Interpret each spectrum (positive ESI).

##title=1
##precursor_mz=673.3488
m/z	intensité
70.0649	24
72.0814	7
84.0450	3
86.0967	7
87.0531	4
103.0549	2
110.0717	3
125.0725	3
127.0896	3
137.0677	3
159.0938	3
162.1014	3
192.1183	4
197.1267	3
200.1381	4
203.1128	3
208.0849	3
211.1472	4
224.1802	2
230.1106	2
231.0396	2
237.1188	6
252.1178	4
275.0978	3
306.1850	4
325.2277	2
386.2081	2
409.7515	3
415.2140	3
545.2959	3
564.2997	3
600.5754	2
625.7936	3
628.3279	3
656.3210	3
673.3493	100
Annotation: Losses from the precursor: CH3NO to 628.3279. Small ions: 103.0549 C8H7+, 86.0967 C5H12N+, 84.0450 C4H6NO+, 72.0814 C4H10N+, 70.0649 C4H8N+. Often a marker: 86.0967 (leucine or isoleucine immonium), 70.0649 (proline immonium); isomers are possible. No confident formula. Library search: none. Observed at 11.3 min.

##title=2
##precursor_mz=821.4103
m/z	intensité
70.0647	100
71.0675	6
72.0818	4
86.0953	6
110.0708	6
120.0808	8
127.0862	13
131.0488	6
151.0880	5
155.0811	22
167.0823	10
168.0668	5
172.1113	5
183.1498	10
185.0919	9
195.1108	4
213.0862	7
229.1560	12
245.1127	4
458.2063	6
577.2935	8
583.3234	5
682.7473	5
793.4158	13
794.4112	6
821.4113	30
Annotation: Losses from the precursor: CO to 793.4158. Small ions: 172.1113 C12H14N+, 120.0808 C8H10N+, 110.0708 C5H8N3+, 70.0647 C4H8N+. Often a marker: 70.0647 (proline immonium); isomers are possible. No confident formula. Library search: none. Observed at 11.2 min.

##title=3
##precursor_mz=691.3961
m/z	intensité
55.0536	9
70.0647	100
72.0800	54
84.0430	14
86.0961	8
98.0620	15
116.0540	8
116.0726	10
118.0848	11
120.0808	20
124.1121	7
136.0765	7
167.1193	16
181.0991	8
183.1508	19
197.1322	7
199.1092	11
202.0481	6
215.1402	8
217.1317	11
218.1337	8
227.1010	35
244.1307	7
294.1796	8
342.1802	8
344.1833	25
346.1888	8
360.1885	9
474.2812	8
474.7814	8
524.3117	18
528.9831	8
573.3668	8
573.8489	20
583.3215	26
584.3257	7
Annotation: Small ions: 136.0765 C8H10NO+, 124.1121 C8H14N+, 120.0808 C8H10N+, 86.0961 C5H12N+, 70.0647 C4H8N+, 55.0536 C4H7+. Often a marker: 120.0808 (phenylalanine immonium), 70.0647 (proline immonium); isomers are possible. No confident formula. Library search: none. Observed at 11.2 min.

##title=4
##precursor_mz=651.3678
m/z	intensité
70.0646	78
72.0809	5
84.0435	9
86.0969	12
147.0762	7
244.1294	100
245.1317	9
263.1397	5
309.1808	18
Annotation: Ion formula probably C31H51N6O9+. Estimated probability 0.77. Observed at 11.3 min.
Peaks: 309.1808 C16H25N2O4+ | 263.1397 C14H19N2O3+ | 244.1294 C10H18N3O4+ | 147.0762 C5H11N2O3+ | 86.0969 C5H12N+ | 72.0809 C4H10N+ | 70.0646 C4H8N+

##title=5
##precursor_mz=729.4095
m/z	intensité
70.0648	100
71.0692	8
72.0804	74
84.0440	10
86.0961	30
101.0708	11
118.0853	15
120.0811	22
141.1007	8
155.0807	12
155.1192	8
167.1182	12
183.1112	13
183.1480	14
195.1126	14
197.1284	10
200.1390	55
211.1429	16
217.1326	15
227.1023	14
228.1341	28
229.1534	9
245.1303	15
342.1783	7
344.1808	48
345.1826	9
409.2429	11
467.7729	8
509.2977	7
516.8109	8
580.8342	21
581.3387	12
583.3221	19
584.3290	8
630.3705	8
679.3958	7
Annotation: Small ions: 167.1182 C9H15N2O+, 120.0811 C8H10N+, 101.0708 C4H9N2O+, 86.0961 C5H12N+, 84.0440 C4H6NO+, 72.0804 C4H10N+, 70.0648 C4H8N+. Often a marker: 120.0811 (phenylalanine immonium), 86.0961 (leucine or isoleucine immonium), 70.0648 (proline immonium); isomers are possible. No confident formula. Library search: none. Observed at 11.1 min.

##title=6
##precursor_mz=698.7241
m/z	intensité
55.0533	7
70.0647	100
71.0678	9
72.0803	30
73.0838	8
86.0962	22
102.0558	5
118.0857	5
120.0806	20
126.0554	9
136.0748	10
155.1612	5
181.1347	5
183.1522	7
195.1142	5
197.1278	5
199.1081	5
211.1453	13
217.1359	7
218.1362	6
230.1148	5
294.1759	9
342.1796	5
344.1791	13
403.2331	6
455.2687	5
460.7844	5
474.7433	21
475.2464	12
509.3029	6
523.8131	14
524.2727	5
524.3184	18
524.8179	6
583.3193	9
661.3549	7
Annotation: Small ions: 126.0554 C6H8NO2+, 120.0806 C8H10N+, 118.0857 C5H12NO2+, 86.0962 C5H12N+, 72.0803 C4H10N+, 70.0647 C4H8N+. Often a marker: 120.0806 (phenylalanine immonium), 86.0962 (leucine or isoleucine immonium), 70.0647 (proline immonium); isomers are possible. No confident formula. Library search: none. Observed at 11.3 min.

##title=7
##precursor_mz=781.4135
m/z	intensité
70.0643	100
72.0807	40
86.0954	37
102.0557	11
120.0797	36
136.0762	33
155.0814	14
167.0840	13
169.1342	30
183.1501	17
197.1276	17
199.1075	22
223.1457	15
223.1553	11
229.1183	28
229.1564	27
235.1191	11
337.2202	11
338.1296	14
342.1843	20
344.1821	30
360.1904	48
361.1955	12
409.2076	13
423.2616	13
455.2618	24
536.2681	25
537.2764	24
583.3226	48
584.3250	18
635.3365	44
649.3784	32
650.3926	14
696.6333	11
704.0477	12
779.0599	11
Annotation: Small ions: 169.1342 C9H17N2O+, 136.0762 C8H10NO+, 102.0557 C4H8NO2+, 72.0807 C4H10N+. Often a marker: 136.0762 (tyrosine immonium); isomers are possible. No confident formula. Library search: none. Observed at 11.3 min.

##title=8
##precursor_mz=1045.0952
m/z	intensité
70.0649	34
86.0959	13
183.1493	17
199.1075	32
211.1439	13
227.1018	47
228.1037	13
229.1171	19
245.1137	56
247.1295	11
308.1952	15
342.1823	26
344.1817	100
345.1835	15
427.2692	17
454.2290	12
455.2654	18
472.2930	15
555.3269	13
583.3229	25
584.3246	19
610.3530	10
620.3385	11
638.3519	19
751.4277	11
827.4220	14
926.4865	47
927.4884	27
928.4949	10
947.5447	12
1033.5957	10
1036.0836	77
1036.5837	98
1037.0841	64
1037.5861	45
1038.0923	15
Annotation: Small ions: 86.0959 C5H12N+, 70.0649 C4H8N+. Often a marker: 70.0649 (proline immonium); isomers are possible. No confident formula. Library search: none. Observed at 11.2 min.

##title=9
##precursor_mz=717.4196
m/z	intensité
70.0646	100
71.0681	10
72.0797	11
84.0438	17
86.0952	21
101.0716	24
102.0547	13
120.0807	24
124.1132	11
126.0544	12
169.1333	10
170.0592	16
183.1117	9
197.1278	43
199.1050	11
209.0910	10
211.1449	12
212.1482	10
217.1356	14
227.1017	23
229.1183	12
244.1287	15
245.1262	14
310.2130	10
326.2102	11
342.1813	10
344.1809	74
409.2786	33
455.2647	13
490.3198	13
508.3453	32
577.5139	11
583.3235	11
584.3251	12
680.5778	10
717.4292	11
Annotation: Small ions: 120.0807 C8H10N+, 102.0547 C4H8NO2+, 101.0716 C4H9N2O+, 84.0438 C4H6NO+, 70.0646 C4H8N+. Often a marker: 120.0807 (phenylalanine immonium), 84.0438 (glutamate or glutamine fragment), 70.0646 (proline immonium); isomers are possible. No confident formula. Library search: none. Observed at 11.2 min.

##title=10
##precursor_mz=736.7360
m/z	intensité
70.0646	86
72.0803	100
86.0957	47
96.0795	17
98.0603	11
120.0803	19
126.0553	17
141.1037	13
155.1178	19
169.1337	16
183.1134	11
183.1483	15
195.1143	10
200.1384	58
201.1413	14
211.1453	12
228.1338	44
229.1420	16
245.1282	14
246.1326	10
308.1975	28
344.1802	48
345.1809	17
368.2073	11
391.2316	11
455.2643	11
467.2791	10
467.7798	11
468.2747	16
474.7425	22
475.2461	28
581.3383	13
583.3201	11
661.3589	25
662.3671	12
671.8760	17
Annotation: Small ions: 169.1337 C9H17N2O+, 126.0553 C6H8NO2+, 120.0803 C8H10N+, 98.0603 C5H8NO+, 86.0957 C5H12N+, 72.0803 C4H10N+, 70.0646 C4H8N+. Often a marker: 120.0803 (phenylalanine immonium), 86.0957 (leucine or isoleucine immonium), 70.0646 (proline immonium); isomers are possible. No confident formula. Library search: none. Observed at 11.2 min.

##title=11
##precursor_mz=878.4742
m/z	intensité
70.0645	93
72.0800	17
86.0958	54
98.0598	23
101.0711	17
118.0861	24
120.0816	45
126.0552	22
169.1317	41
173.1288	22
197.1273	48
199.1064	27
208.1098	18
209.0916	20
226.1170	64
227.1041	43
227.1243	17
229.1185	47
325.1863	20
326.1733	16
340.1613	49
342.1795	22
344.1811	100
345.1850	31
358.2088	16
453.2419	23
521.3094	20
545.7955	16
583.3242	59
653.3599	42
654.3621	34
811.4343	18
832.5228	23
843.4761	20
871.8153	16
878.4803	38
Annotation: Small ions: 173.1288 C8H17N2O2+, 126.0552 C6H8NO2+, 120.0816 C8H10N+, 118.0861 C5H12NO2+, 101.0711 C4H9N2O+, 86.0958 C5H12N+, 70.0645 C4H8N+. Often a marker: 120.0816 (phenylalanine immonium), 86.0958 (leucine or isoleucine immonium), 70.0645 (proline immonium); isomers are possible. No confident formula. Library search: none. Observed at 11.2 min.

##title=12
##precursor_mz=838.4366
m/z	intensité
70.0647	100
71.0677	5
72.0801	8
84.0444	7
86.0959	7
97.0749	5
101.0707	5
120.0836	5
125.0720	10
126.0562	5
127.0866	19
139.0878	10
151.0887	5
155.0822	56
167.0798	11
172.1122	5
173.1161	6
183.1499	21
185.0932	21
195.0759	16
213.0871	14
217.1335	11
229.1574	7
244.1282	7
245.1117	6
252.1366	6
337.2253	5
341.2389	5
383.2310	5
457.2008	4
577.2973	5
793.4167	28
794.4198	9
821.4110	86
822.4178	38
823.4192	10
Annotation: Losses from the precursor: NH3 to 821.4110, CH3NO to 793.4167. Small ions: 172.1122 C12H14N+, 127.0866 C6H11N2O+, 101.0707 C4H9N2O+, 86.0959 C5H12N+, 84.0444 C4H6NO+, 72.0801 C4H10N+, 70.0647 C4H8N+. Often a marker: 70.0647 (proline immonium); isomers are possible. No confident formula. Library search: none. Observed at 11.3 min.

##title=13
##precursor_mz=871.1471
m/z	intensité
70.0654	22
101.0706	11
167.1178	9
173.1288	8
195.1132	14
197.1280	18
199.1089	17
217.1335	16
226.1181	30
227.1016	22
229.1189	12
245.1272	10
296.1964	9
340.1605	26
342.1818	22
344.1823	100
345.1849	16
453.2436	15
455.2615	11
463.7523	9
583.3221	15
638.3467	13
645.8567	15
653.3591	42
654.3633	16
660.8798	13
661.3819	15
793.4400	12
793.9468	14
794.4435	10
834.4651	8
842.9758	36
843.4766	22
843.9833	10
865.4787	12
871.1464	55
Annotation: Small ions: 173.1288 C8H17N2O2+, 101.0706 C4H9N2O+, 70.0654 C4H8N+. Often a marker: 70.0654 (proline immonium); isomers are possible. No confident formula. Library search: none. Observed at 11.2 min.

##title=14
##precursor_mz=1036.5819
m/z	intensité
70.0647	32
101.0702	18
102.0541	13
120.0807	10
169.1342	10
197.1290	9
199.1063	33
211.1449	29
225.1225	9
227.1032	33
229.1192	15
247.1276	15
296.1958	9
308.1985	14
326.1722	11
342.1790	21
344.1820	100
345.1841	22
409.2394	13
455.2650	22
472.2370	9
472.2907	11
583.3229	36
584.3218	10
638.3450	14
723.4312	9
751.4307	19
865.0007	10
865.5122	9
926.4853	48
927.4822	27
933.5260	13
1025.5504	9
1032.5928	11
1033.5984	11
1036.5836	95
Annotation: Small ions: 169.1342 C9H17N2O+, 120.0807 C8H10N+, 101.0702 C4H9N2O+, 70.0647 C4H8N+. Often a marker: 70.0647 (proline immonium); isomers are possible. No confident formula. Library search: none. Observed at 11.2 min.

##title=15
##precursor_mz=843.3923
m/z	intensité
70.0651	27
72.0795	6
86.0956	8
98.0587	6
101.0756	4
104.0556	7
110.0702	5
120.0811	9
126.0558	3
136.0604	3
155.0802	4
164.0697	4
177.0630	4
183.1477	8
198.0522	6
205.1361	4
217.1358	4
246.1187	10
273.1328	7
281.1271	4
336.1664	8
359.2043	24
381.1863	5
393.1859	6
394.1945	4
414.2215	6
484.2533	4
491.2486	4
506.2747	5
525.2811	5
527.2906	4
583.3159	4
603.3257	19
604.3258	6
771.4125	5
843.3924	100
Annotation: Small ions: 126.0558 C6H8NO2+, 120.0811 C8H10N+, 70.0651 C4H8N+. Often a marker: 120.0811 (phenylalanine immonium), 70.0651 (proline immonium); isomers are possible. No confident formula. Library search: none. Observed at 11.2 min.

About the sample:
Organism or sample type: Pseudomonas aeruginosa
Acquired on: timsTOF Pro
Strain: isolate ESP088
Medium: LB medium
Method: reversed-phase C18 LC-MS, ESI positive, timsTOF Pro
Time: grown to OD600 about 2
Extract: methanol
Material: bacterial cell pellet
Study: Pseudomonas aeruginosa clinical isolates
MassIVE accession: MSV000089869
